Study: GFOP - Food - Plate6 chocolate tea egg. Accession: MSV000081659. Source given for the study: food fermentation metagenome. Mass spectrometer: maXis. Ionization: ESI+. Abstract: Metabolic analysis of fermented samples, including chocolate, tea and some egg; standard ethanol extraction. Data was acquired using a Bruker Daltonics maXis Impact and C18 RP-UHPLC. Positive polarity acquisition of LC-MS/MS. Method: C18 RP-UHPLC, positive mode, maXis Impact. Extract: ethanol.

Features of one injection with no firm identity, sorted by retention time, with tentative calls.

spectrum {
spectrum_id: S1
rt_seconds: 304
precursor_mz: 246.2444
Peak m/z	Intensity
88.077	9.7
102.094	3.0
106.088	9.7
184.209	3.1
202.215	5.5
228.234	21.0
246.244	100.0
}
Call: Ion formula C14H32NO2+; adduct and structure open. This scan alone may not settle the call.

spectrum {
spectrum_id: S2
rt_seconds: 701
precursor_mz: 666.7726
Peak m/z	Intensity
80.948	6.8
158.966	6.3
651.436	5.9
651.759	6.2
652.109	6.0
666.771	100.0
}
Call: Likely inorganic or metal-containing ion.

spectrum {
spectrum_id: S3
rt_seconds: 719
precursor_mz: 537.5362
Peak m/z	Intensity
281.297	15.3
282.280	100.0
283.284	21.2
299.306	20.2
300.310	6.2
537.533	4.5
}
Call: Tentatively N-[2-(hexadecanoylamino)ethyl]hexadecanamide, CCCCCCCCCCCCCCCC(=O)NCCNC(=O)CCCCCCCCCCCCCCC or a related isomer (C34H68N2O2, [M+H]+). Class: Fatty Acyls. This scan alone may not settle the call.
Possible structures for C34H68N2O2 [M+H]+ (probability): 65% N-[2-(hexadecanoylamino)ethyl]hexadecanamide, CCCCCCCCCCCCCCCC(=O)NCCNC(=O)CCCCCCCCCCCCCCC; 35% other
Peaks: 282.280 C18H36NO+; 299.306 C18H39N2O+; 537.533 precursor

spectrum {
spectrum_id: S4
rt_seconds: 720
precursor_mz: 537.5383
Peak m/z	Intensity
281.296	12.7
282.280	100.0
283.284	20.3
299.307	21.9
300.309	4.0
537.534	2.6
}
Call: Tentatively N-[2-(hexadecanoylamino)ethyl]hexadecanamide, CCCCCCCCCCCCCCCC(=O)NCCNC(=O)CCCCCCCCCCCCCCC or a related isomer (C34H68N2O2, [M+H]+). Class: Fatty Acyls.
Possible structures for C34H68N2O2 [M+H]+ (probability): 68% N-[2-(hexadecanoylamino)ethyl]hexadecanamide, CCCCCCCCCCCCCCCC(=O)NCCNC(=O)CCCCCCCCCCCCCCC; 32% other
Peaks: 281.296 C18H37N2+; 282.280 C18H36NO+; 299.307 C18H39N2O+; 537.534 precursor

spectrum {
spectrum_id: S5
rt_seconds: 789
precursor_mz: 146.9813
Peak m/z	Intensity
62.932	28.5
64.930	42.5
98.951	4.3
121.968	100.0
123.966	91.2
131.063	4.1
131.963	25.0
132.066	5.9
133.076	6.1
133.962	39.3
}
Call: Likely inorganic or metal-containing ion.

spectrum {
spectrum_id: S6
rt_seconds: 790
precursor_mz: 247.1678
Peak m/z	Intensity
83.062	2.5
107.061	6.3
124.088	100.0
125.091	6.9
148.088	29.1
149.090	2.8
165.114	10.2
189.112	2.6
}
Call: Best ion formula, uncertain: C12H19N6+. This spectrum alone may not be enough to confirm it.

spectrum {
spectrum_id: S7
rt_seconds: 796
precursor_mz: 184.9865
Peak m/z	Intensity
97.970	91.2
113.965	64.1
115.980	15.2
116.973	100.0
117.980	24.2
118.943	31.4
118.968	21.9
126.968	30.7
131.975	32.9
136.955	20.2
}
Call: Likely inorganic or metal-containing ion. This scan alone may not settle the call.
